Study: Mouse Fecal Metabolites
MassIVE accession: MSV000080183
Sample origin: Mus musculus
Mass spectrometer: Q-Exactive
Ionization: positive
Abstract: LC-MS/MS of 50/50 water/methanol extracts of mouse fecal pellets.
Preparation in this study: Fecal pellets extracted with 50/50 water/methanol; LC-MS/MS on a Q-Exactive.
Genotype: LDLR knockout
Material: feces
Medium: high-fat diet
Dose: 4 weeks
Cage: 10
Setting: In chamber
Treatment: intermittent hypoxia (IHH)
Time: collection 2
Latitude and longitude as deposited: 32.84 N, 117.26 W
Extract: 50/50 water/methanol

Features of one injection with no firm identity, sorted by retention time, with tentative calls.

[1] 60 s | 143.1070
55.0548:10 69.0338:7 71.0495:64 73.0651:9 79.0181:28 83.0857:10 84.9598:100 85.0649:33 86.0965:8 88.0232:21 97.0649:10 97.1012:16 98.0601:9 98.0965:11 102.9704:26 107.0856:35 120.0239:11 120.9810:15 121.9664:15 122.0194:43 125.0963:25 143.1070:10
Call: Likely formula C8H14O2 ([M+H]+, ion C8H15O2+). Much of the strong signal is not assigned to this ion.

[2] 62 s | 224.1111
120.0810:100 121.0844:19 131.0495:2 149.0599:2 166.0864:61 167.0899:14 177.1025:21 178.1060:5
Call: Likely Glycyl-phenylalanine, NCC(=O)NC(Cc1ccccc1)C(=O)O or a close isomer (C11H14N2O3, [M+H]+). Class: Carboxylic acids and derivatives. What was isolated is the M+1 isotope of that ion. Confidence 0.87.

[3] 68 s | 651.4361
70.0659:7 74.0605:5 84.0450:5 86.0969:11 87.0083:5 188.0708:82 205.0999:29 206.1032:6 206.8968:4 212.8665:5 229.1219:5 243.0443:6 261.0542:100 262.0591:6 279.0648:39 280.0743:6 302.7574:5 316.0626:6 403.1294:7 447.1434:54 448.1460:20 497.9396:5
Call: Small ions: 86.0969 C5H12N+, 70.0659 C4H8N+.

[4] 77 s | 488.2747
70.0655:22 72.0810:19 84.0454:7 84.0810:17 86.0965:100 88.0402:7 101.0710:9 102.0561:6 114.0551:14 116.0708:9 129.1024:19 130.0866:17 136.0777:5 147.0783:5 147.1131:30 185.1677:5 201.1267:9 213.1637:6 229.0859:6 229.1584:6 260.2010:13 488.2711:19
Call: Small ions: 116.0708 C5H10NO2+, 114.0551 C5H8NO2+, 102.0561 C4H8NO2+, 101.0710 C4H9N2O+, 88.0402 C3H6NO2+, 86.0965 C5H12N+, 84.0810 C5H10N+, 84.0454 C4H6NO+, 72.0810 C4H10N+, 70.0655 C4H8N+. Possible markers: 86.0965 (leucine or isoleucine immonium), 84.0810 (lysine or pipecolate immonium), 70.0655 (proline immonium).

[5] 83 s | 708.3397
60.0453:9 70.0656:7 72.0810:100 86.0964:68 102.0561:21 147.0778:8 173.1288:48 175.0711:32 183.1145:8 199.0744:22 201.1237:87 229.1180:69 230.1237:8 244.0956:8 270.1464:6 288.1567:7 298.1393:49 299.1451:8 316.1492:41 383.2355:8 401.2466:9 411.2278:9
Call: Small ions: 102.0561 C4H8NO2+, 86.0964 C5H12N+, 72.0810 C4H10N+, 70.0656 C4H8N+, 60.0453 C2H6NO+. Possible markers: 86.0964 (leucine or isoleucine immonium).

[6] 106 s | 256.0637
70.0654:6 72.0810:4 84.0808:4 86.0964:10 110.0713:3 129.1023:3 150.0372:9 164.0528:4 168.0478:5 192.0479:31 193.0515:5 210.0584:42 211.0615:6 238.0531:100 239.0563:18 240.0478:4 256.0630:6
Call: Likely formula C11H13NO4S ([M+H]+, ion C11H14NO4S+). Confidence 0.85.
Peaks:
  70.0654 C4H8N+
  84.0808 C5H10N+
  150.0372 C8H8NS+
  168.0478 C8H10NOS+
  192.0479 C10H10NOS+
  210.0584 C10H12NO2S+
  238.0531 C11H12NO3S+
  256.0630 C11H14NO4S+ (precursor)

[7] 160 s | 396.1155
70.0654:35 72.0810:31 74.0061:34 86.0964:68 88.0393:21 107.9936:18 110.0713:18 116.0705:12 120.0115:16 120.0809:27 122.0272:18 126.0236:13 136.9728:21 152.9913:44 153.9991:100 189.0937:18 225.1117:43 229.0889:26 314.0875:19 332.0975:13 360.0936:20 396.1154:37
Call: Precursor loses 2 H2O to 360.0936. Small ions: 120.0809 C8H10N+, 116.0705 C5H10NO2+, 88.0393 C3H6NO2+, 86.0964 C5H12N+, 72.0810 C4H10N+, 70.0654 C4H8N+. Possible markers: 120.0809 (phenylalanine immonium), 86.0964 (leucine or isoleucine immonium), 70.0654 (proline immonium).

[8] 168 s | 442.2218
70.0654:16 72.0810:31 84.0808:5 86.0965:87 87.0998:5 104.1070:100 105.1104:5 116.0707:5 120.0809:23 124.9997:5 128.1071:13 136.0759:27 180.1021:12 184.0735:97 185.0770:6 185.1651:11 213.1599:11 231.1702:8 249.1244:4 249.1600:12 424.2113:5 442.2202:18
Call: A weak lead: LPC 10:1;O2, C18H36NO9P, [M+H]+. Confidence 0.85.
Peaks:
  70.0654 C4H8N+
  72.0810 C4H10N+
  84.0808 C5H10N+
  86.0965 C5H12N+
  104.1070 C5H14NO+
  116.0707 C5H10NO2+
  120.0809 C8H10N+
  124.9997 C2H6O4P+
  128.1071 C7H14NO+
  136.0759 C8H10NO+
  180.1021 C10H14NO2+
  184.0735 C5H15NO4P+
  249.1244 C11H22O4P+
  249.1600 C12H26O3P+
  424.2113 C18H35NO8P+
  442.2202 C18H37NO9P+ (precursor)

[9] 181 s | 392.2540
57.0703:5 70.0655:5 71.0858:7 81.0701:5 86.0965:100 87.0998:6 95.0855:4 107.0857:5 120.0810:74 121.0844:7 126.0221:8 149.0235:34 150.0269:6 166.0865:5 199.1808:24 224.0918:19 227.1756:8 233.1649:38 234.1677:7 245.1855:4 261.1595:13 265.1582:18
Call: Tentatively Leu-Phe-Ile, CCC(C)C(NC(=O)C(Cc1ccccc1)NC(=O)C(N)CC(C)C)C(=O)O or a related isomer (C21H33N3O4, [M+H]+). Confidence 0.52.
Peaks:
  57.0703 C4H9+
  70.0655 C4H8N+
  71.0858 C5H11+
  81.0701 C6H9+
  86.0965 C5H12N+
  95.0855 C7H11+
  107.0857 C8H11+
  120.0810 C8H10N+
  149.0235 C8H5O3+
  166.0865 C9H12NO2+
  199.1808 C11H23N2O+
  224.0918 C11H14NO4+
  227.1756 C12H23N2O2+
  233.1649 C14H21N2O+
  261.1595 C15H21N2O2+
  265.1582 C19H21O+
Candidates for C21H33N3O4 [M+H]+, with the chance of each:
  Ile-Phe-Ile, CCC(C)C(N)C(=O)NC(Cc1ccccc1)C(=O)NC(C(=O)O)C(C)CC, p=9%
  Leu-Phe-Ile, CCC(C)C(NC(=O)C(Cc1ccccc1)NC(=O)C(N)CC(C)C)C(=O)O, p=7%
  Leu-Phe-Leu, CC(C)CC(N)C(=O)NC(Cc1ccccc1)C(=O)NC(CC(C)C)C(=O)O, p=5%
  Ile-Phe-Leu, CCC(C)C(N)C(=O)NC(Cc1ccccc1)C(=O)NC(CC(C)C)C(=O)O, p=3%
  something else, p=76%

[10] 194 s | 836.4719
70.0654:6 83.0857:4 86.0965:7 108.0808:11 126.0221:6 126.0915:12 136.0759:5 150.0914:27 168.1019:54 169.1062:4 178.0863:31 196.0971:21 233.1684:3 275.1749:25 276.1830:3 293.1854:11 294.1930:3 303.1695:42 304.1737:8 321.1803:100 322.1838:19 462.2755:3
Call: Small ions: 108.0808 C7H10N+, 86.0965 C5H12N+, 70.0654 C4H8N+.

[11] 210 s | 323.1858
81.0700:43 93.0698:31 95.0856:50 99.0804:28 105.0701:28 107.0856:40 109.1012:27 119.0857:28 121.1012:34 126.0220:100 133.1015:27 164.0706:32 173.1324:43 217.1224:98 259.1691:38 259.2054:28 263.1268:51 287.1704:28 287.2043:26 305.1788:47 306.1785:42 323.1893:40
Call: Tentative composition C18H27O5+. Confidence 0.55.
Peaks:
  81.0700 C6H9+
  93.0698 C7H9+
  95.0856 C7H11+
  99.0804 C6H11O+
  105.0701 C8H9+
  107.0856 C8H11+
  109.1012 C8H13+
  119.0857 C9H11+
  121.1012 C9H13+
  133.1015 C10H13+
  173.1324 C13H17+
  217.1224 C14H17O2+
  259.1691 C17H23O2+
  263.1268 C15H19O4+
  323.1893 C18H27O5+ (precursor)

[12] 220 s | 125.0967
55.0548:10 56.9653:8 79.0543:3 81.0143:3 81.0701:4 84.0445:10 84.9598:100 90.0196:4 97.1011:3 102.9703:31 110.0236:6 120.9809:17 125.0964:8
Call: Tentative composition C8H13O+. May be an in-source fragment. Much of the strong signal is not assigned to this ion.

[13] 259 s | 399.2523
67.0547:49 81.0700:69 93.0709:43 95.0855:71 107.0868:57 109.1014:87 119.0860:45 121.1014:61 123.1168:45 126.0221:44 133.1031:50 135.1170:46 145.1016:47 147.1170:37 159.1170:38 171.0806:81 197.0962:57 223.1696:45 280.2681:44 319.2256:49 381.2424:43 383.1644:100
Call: Ion formula C25H35O4+; adduct and structure open. Confidence 0.99.
Peaks:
  67.0547 C5H7+
  81.0700 C6H9+
  93.0709 C7H9+
  95.0855 C7H11+
  109.1014 C8H13+
  119.0860 C9H11+
  121.1014 C9H13+
  123.1168 C9H15+
  135.1170 C10H15+
  145.1016 C11H13+
  147.1170 C11H15+
  159.1170 C12H15+
  171.0806 C12H11O+
  197.0962 C14H13O+
  223.1696 C14H23O2+
  319.2256 C20H31O3+
  381.2424 C25H33O3+

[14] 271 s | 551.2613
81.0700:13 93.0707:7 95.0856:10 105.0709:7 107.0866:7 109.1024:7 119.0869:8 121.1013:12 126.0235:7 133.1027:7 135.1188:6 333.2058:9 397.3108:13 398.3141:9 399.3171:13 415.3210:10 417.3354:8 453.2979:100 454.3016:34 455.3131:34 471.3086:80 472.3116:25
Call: Likely formula C27H44O8S ([M+Na]+, ion C27H44NaO8S+). Class: Steroids and steroid derivatives. Confidence 0.86.
Peaks:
  81.0700 C6H9+
  93.0707 C7H9+
  95.0856 C7H11+
  105.0709 C8H9+
  107.0866 C8H11+
  121.1013 C9H13+
  415.3210 C25H44NaO3+
  453.2979 C27H42NaO4+
  455.3131 C27H44NaO4+
  471.3086 C27H44NaO5+

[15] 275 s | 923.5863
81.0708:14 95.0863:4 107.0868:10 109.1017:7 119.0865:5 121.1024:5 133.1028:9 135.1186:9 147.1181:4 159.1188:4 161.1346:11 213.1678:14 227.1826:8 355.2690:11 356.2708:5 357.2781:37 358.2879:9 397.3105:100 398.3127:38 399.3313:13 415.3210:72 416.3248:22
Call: Small ions: 119.0865 C9H11+, 109.1017 C8H13+, 81.0708 C6H9+.

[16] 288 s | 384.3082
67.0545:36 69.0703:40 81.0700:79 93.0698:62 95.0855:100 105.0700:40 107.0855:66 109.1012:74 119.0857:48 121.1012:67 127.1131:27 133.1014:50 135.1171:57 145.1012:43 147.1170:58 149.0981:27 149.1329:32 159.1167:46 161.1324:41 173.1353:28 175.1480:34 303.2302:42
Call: Likely formula C22H38O4 ([M+NH4]+, ion C22H42NO4+). Confidence 0.78.
Peaks:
  67.0545 C5H7+
  69.0703 C5H9+
  81.0700 C6H9+
  93.0698 C7H9+
  95.0855 C7H11+
  105.0700 C8H9+
  107.0855 C8H11+
  109.1012 C8H13+
  119.0857 C9H11+
  121.1012 C9H13+
  133.1014 C10H13+
  135.1171 C10H15+
  145.1012 C11H13+
  147.1170 C11H15+
  149.1329 C11H17+
  159.1167 C12H15+
  161.1324 C12H17+
  175.1480 C13H19+
  303.2302 C20H31O2+

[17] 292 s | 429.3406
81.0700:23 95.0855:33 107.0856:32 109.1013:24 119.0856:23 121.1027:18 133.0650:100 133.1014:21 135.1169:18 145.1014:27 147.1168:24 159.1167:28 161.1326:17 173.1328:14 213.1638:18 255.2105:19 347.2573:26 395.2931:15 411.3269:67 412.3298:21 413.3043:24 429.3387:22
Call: Small ions: 173.1328 C13H17+, 161.1326 C12H17+, 159.1167 C12H15+, 147.1168 C11H15+, 145.1014 C11H13+, 135.1169 C10H15+, 133.1014 C10H13+, 119.0856 C9H11+, 109.1013 C8H13+, 107.0856 C8H11+, 95.0855 C7H11+, 81.0700 C6H9+. Candidate ion formulas, none certain: C25H49O3S+ (74% of fragment height).

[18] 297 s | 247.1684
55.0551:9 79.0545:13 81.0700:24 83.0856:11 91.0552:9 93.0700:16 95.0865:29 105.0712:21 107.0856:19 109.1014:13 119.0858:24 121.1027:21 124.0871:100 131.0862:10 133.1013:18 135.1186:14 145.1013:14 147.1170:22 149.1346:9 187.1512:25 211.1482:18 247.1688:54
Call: Ion formula C16H23O2+; adduct and structure open. Confidence 1.00.
Peaks:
  55.0551 C4H7+
  79.0545 C6H7+
  81.0700 C6H9+
  83.0856 C6H11+
  91.0552 C7H7+
  93.0700 C7H9+
  95.0865 C7H11+
  107.0856 C8H11+
  109.1014 C8H13+
  119.0858 C9H11+
  131.0862 C10H11+
  133.1013 C10H13+
  145.1013 C11H13+
  147.1170 C11H15+
  211.1482 C16H19+
  247.1688 C16H23O2+ (precursor)

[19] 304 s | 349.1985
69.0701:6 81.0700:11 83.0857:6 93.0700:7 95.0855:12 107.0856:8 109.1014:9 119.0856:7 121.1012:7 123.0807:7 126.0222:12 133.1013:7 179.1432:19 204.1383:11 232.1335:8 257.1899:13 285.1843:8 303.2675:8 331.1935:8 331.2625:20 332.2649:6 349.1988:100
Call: Likely formula C18H30O5 ([M+Na]+, ion C18H30NaO5+). Another ion of the same compound would help confirm this. Confidence 0.74.
Peaks:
  69.0701 C5H9+
  81.0700 C6H9+
  83.0857 C6H11+
  93.0700 C7H9+
  95.0855 C7H11+
  107.0856 C8H11+
  109.1014 C8H13+
  119.0856 C9H11+
  121.1012 C9H13+
  123.0807 C8H11O+
  133.1013 C10H13+
  179.1432 C12H19O+
  257.1899 C18H25O+
  285.1843 C17H26NaO2+
  349.1988 C18H30NaO5+ (precursor)

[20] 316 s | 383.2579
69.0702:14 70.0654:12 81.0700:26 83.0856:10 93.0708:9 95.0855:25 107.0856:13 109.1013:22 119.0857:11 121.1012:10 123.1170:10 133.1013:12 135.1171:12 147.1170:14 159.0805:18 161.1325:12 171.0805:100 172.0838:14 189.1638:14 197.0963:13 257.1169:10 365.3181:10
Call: Small ions: 161.1325 C12H17+, 147.1170 C11H15+, 135.1171 C10H15+, 133.1013 C10H13+, 123.1170 C9H15+, 121.1012 C9H13+, 119.0857 C9H11+, 109.1013 C8H13+, 107.0856 C8H11+, 95.0855 C7H11+, 93.0708 C7H9+, 83.0856 C6H11+, 81.0700 C6H9+, 70.0654 C4H8N+, 69.0702 C5H9+.

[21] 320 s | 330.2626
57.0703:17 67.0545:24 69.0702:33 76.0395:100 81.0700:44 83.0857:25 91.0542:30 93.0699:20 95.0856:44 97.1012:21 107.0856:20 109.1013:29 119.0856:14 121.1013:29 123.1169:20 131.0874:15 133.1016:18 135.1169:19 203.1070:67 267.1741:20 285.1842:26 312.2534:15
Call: Likely 3-hydroxyhexadecanoyl glycine, CCCCCCCCCCCCCC(O)CC(=O)NCC(=O)O or a close isomer (C18H35NO4, [M+H]+). Class: Carboxylic acids and derivatives. Confidence 0.77.
Peaks:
  57.0703 C4H9+
  67.0545 C5H7+
  69.0702 C5H9+
  76.0395 C2H6NO2+
  81.0700 C6H9+
  83.0857 C6H11+
  91.0542 C7H7+
  93.0699 C7H9+
  95.0856 C7H11+
  97.1012 C7H13+
  107.0856 C8H11+
  109.1013 C8H13+
  119.0856 C9H11+
  121.1013 C9H13+
  123.1169 C9H15+
  133.1016 C10H13+
  135.1169 C10H15+
  312.2534 C18H34NO3+
Candidates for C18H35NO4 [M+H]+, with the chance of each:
  3-hydroxyhexadecanoyl glycine, CCCCCCCCCCCCCC(O)CC(=O)NCC(=O)O, p=77%
  something else, p=23%

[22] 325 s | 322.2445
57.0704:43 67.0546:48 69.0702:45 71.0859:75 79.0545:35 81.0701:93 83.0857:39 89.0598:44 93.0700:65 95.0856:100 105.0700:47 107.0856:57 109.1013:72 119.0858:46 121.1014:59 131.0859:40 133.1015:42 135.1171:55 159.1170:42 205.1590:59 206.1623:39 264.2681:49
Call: Tentative composition C20H33O3+. What was isolated is the M+1 isotope of that ion. Confidence 0.54.

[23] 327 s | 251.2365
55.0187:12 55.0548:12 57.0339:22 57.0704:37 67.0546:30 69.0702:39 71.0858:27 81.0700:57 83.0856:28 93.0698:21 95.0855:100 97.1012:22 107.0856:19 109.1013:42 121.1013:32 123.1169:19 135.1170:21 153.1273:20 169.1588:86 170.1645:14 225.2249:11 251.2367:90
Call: Likely formula C17H30O ([M+H]+, ion C17H31O+). Class: Organooxygen compounds. Confidence 0.84.
Peaks:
  55.0187 C3H3O+
  55.0548 C4H7+
  57.0339 C3H5O+
  57.0704 C4H9+
  67.0546 C5H7+
  69.0702 C5H9+
  71.0858 C5H11+
  81.0700 C6H9+
  83.0856 C6H11+
  93.0698 C7H9+
  95.0855 C7H11+
  97.1012 C7H13+
  107.0856 C8H11+
  109.1013 C8H13+
  121.1013 C9H13+
  123.1169 C9H15+
  135.1170 C10H15+
  153.1273 C10H17O+
  169.1588 C11H21O+
  251.2367 C17H31O+ (precursor)
Candidates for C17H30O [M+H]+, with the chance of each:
  CCCCCCCCC(=O)C=CC1CCCCC1 (in silico), p=11%
  something else, p=89%

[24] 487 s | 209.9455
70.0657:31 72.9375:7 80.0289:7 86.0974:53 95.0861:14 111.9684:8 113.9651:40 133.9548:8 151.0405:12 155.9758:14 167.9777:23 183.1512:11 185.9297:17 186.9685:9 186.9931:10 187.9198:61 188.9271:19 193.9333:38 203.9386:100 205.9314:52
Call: No confident match or formula.
